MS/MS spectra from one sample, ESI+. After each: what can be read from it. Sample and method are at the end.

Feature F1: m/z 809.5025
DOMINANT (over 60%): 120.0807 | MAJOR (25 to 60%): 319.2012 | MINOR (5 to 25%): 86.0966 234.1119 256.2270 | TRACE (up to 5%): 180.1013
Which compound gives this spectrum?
Small ions: 120.0807 C8H10N+, 86.0966 C5H12N+. Often a marker: 120.0807 (phenylalanine immonium); isomers are possible. tR 7.0 min.

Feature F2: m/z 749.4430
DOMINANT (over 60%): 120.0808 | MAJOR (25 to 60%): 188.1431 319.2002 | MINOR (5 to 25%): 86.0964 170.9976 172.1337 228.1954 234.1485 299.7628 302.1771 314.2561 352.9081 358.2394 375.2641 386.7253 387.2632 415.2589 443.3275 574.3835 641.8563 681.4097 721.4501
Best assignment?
Losses from the precursor: CO to 721.4501. Small ions: 172.1337 C9H18NO2+, 120.0808 C8H10N+, 86.0964 C5H12N+. Often a marker: 120.0808 (phenylalanine immonium); isomers are possible. tR 7.0 min.

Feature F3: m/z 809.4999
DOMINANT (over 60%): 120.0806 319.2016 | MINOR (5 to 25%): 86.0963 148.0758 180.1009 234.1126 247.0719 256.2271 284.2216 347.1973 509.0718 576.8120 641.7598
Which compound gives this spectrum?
Small ions: 120.0806 C8H10N+, 86.0963 C5H12N+. Often a marker: 120.0806 (phenylalanine immonium), 86.0963 (leucine or isoleucine immonium); isomers are possible. tR 7.0 min.

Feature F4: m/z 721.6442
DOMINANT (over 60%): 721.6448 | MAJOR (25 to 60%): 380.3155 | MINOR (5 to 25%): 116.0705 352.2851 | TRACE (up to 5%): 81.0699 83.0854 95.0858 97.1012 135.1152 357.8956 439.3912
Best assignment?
Candidate ion formulas, none certain: C44H85N2O5+ 0.63. Assuming C44H85N2O5+: assigned ions: 380.3155 C23H42NO3+, 352.2851 C21H38NO3+, 116.0705 C5H10NO2+, 97.1012 C7H13+, 95.0858 C7H11+, 83.0854 C6H11+, 81.0699 C6H9+. tR 7.0 min.

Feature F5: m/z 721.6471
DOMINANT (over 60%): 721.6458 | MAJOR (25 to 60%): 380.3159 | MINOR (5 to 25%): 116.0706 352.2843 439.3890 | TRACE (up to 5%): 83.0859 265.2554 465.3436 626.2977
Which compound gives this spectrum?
Small ions: 116.0706 C5H10NO2+, 83.0859 C6H11+. Candidate ion formulas, none certain: C44H85N2O5+ 0.11. tR 7.0 min.

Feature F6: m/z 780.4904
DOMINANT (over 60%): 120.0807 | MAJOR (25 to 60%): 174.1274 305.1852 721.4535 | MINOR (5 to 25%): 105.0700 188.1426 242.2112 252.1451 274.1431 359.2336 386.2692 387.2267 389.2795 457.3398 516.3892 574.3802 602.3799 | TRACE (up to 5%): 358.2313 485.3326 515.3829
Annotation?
Small ions: 174.1274 C12H16N+, 120.0807 C8H10N+, 105.0700 C8H9+. Often a marker: 120.0807 (phenylalanine immonium); isomers are possible. tR 7.1 min.

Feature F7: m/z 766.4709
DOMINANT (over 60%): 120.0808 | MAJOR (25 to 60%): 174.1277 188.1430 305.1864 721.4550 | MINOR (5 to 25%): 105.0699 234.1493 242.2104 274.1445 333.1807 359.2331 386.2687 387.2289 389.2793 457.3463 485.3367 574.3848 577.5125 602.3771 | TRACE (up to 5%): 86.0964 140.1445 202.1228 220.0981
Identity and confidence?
Small ions: 174.1277 C12H16N+, 120.0808 C8H10N+, 105.0699 C8H9+. Often a marker: 120.0808 (phenylalanine immonium); isomers are possible. tR 7.1 min.

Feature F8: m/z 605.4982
DOMINANT (over 60%): 97.1012 [C7H13+] | MAJOR (25 to 60%): 81.0700 [C6H9+] 83.0856 [C6H11+] 95.0856 [C7H11+] 109.1012 [C8H13+] 111.1166 [C8H15+] 407.4250 [C28H55O+] | MINOR (5 to 25%): 77.1011 85.1014 [C6H13+] 123.1166 [C9H15+] 125.1324 [C9H17+] 137.1323 [C10H17+] 139.1476 [C10H19+] 151.0887 206.9759 232.0976 259.0507 291.1049 389.4117 529.2151
What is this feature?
[M+H]+ of C34H68O8; a weak lead is CC(O)CCCCCCCCCCCCCCCCCCCCCCCC(O)CCOC1OC(CO)C(O)C(O)C1O or something close to it. Likely class: Fatty Acyls. tR 7.1 min.
Candidates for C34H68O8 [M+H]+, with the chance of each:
CC(O)CCCCCCCCCCCCCCCCCCCCCCCC(O)CCOC1OC(CO)C(O)C(O)C1O (64%)
CC(CCCCCCCCCCCCCCCCCCCCCCCC(O)CCO)OC1OC(CO)C(O)C(O)C1O (in silico) (3%)
something else (33%)

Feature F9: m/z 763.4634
DOMINANT (over 60%): 120.0807 [C8H10N+] | MAJOR (25 to 60%): 188.1430 [C13H18N+] | MINOR (5 to 25%): 86.0965 [C5H12N+] 105.0700 [C8H9+] 132.0801 [C9H10N+] 174.1275 [C12H16N+] 234.1128 [C13H16NO3+] 234.1492 [C14H20NO2+] 242.2104 [C14H28NO2+] 302.1743 [C18H24NO3+] 319.2014 [C18H27N2O3+] 387.2628 [C23H35N2O3+] 389.2773 415.2617 485.3315 [C24H45N4O6+] 735.4709 [C42H63N4O7+] | TRACE (up to 5%): 141.1435 372.2524 [C23H34NO3+]
Best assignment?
Likely formula C43H62N4O8 ([M+H]+, ion C43H63N4O8+). Likely class: Peptidomimetics. tR 7.3 min.

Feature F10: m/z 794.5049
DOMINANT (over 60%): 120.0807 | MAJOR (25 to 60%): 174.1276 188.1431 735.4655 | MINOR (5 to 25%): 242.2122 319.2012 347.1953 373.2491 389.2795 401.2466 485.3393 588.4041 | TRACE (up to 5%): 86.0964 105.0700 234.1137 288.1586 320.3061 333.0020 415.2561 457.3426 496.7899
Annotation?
Small ions: 174.1276 C12H16N+, 120.0807 C8H10N+. Often a marker: 120.0807 (phenylalanine immonium); isomers are possible. tR 7.3 min.

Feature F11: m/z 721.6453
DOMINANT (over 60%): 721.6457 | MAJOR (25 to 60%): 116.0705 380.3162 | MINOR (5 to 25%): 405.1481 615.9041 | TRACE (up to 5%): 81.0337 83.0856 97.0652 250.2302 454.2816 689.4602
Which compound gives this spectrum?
Candidate ion formulas, none certain: C44H85N2O5+ 0.73. Assuming C44H85N2O5+: peaks explained: 380.3162 C23H42NO3+, 116.0705 C5H10NO2+, 97.0652 C6H9O+, 83.0856 C6H11+, 81.0337 C5H5O+. tR 7.3 min.

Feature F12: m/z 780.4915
DOMINANT (over 60%): 120.0807 [C8H10N+] | MAJOR (25 to 60%): 174.1275 [C12H16N+] 188.1434 [C13H18N+] 319.2013 [C18H27N2O3+] 735.4688 [C42H63N4O7+] | MINOR (5 to 25%): 105.0697 [C8H9+] 242.2109 [C14H28NO2+] 288.1588 [C17H22NO3+] 347.1967 [C19H27N2O4+] 373.2463 389.2794 [C23H37N2O3+] 401.2429 [C23H33N2O4+] 457.3430 [C28H45N2O3+] 485.3362 [C29H45N2O4+] 588.4000 [C33H54N3O6+] 763.4619 [C43H63N4O8+] | TRACE (up to 5%): 234.1113 234.1500 252.1442 [C10H22NO6+] 386.2688 [C24H36NO3+]
Identity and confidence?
Likely formula C43H62N4O8 ([M+NH4]+, ion C43H66N5O8+). tR 7.4 min.

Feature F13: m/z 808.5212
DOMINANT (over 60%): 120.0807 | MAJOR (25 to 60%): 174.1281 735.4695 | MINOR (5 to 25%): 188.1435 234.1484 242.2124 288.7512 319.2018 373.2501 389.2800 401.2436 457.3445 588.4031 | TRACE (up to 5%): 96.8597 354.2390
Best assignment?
Small ions: 174.1281 C12H16N+, 120.0807 C8H10N+. Often a marker: 120.0807 (phenylalanine immonium); isomers are possible. tR 7.4 min.

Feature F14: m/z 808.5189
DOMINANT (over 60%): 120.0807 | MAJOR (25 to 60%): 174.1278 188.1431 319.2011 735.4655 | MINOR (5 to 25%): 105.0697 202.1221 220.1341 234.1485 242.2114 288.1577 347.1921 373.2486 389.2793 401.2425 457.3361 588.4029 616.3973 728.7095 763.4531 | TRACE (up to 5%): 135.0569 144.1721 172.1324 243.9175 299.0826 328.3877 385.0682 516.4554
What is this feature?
Small ions: 174.1278 C12H16N+, 120.0807 C8H10N+, 105.0697 C8H9+. Often a marker: 120.0807 (phenylalanine immonium); isomers are possible. tR 7.4 min.

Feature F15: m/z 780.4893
DOMINANT (over 60%): 120.0807 [C8H10N+] | MAJOR (25 to 60%): 174.1276 [C12H16N+] 188.1432 [C13H18N+] 735.4686 [C42H63N4O7+] | MINOR (5 to 25%): 86.0965 [C5H12N+] 105.0698 [C8H9+] 234.1486 [C14H20NO2+] 242.2115 [C14H28NO2+] 288.1588 [C17H22NO3+] 319.2011 [C18H27N2O3+] 373.2483 [C22H33N2O3+] 389.2797 [C23H37N2O3+] 401.2426 [C23H33N2O4+] 457.3408 485.3362 [C29H45N2O4+] 588.4003 [C33H54N3O6+] 616.3934 [C34H54N3O7+] | TRACE (up to 5%): 202.1228 [C13H16NO+] 234.1131 [C13H16NO3+] 386.2669 763.4626 [C43H63N4O8+]
What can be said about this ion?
Likely formula C43H62N4O8 ([M+NH4]+, ion C43H66N5O8+). tR 7.4 min.

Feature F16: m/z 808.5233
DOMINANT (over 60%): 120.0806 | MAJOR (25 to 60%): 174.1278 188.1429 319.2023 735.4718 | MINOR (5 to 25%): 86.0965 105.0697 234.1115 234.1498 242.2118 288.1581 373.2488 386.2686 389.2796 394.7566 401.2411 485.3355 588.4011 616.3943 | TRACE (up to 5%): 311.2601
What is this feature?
Small ions: 174.1278 C12H16N+, 120.0806 C8H10N+, 105.0697 C8H9+, 86.0965 C5H12N+. Often a marker: 120.0806 (phenylalanine immonium); isomers are possible. tR 7.4 min.

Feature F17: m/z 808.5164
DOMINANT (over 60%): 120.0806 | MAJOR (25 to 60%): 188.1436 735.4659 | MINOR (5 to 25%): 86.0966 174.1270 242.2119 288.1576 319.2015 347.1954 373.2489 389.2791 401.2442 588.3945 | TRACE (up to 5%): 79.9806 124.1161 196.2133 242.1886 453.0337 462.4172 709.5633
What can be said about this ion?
Small ions: 174.1270 C12H16N+, 120.0806 C8H10N+, 86.0966 C5H12N+. Often a marker: 120.0806 (phenylalanine immonium); isomers are possible. tR 7.4 min.

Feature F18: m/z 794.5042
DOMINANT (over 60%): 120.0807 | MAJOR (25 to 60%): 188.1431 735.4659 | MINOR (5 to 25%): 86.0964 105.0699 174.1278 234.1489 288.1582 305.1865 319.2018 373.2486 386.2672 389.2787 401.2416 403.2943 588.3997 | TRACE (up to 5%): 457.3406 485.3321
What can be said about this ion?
Small ions: 174.1278 C12H16N+, 120.0807 C8H10N+, 105.0699 C8H9+, 86.0964 C5H12N+. Often a marker: 120.0807 (phenylalanine immonium); isomers are possible. tR 7.4 min.

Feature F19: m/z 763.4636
DOMINANT (over 60%): 120.0806 [C8H10N+] | MAJOR (25 to 60%): 188.1431 [C13H18N+] 305.1856 [C17H25N2O3+] | MINOR (5 to 25%): 86.0964 [C5H12N+] 105.0698 [C8H9+] 216.1381 [C14H18NO+] 220.0967 [C12H14NO3+] 234.1486 [C14H20NO2+] 256.2269 [C15H30NO2+] 288.1590 [C17H22NO3+] 333.1805 [C18H25N2O4+] 373.2483 [C22H33N2O3+] 401.2430 [C23H33N2O4+] 403.2950 [C24H39N2O3+] 735.4681 [C42H63N4O7+] | TRACE (up to 5%): 386.2687 [C24H36NO3+] 499.3524 [C30H47N2O4+]
What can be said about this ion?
Likely formula C43H62N4O8 ([M+H]+, ion C43H63N4O8+). Likely class: Peptidomimetics. tR 7.5 min.

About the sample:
Source given for the study: intertidal stromatolite eubacteria ensemble
Instrument: Q Exactive
Preparation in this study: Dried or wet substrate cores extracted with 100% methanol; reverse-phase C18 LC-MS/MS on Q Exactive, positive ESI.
Time: day 1
Setting: Middle of pool
Core depth: middle
Material: stromatolite substrate core
Extract: methanol (100%)
Method: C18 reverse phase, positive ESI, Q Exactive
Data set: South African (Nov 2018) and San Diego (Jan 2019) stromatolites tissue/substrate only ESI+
